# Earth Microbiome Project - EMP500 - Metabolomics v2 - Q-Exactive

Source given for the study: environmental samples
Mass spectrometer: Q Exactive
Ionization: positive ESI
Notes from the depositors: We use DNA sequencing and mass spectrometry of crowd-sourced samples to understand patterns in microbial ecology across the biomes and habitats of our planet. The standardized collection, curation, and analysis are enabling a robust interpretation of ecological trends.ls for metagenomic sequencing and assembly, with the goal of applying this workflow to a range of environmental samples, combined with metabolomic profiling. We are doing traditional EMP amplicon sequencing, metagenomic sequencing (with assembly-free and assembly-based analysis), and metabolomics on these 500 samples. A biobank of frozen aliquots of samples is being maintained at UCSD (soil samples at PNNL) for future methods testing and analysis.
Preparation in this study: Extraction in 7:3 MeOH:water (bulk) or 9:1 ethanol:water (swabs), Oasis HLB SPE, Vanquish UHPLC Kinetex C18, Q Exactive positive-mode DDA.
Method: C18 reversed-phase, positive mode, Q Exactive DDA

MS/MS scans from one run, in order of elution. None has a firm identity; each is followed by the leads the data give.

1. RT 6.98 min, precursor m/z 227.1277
53.039 32 | 89.060 277 C4H9O2+ | 90.977 1000 | 91.054 54 C7H7+ | 93.070 315 C7H9+ | 95.049 90 C6H7O+ | 103.054 59 C8H7+ | 119.049 24 | 121.065 958 C8H9O+ | 133.086 28 | 139.075 29 | 158.964 69 | 165.091 155 C10H13O2+
Identity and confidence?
C12H19O4+; most likely C12H18O4 as [M+H]+. No structure assigned.
Chance of each structure for C12H18O4 [M+H]+: 2-[2-(2-phenoxyethoxy)ethoxy]ethanol, OCCOCCOCCOc1ccccc1: 0.60; something else: 0.40

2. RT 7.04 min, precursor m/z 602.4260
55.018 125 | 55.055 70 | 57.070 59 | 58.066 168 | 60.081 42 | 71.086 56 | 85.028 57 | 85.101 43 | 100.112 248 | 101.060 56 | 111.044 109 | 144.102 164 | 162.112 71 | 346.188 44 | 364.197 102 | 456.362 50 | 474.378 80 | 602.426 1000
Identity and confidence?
Candidate ion formulas, none certain: C32H60NO9+, score 0.79. If C32H60NO9+: fragments: 474.378 C26H52NO6+, 364.197 C16H30NO8+, 162.112 C7H16NO3+, 111.044 C6H7O2+, 101.060 C5H9O2+, 85.101 C6H13+, 85.028 C4H5O2+, 71.086 C5H11+, 57.070 C4H9+, 55.055 C4H7+, 55.018 C3H3O+.

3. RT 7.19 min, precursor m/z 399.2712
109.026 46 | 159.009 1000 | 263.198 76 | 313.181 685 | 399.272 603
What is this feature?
The ion is C20H40NaO6+. This ion alone may not settle the call.
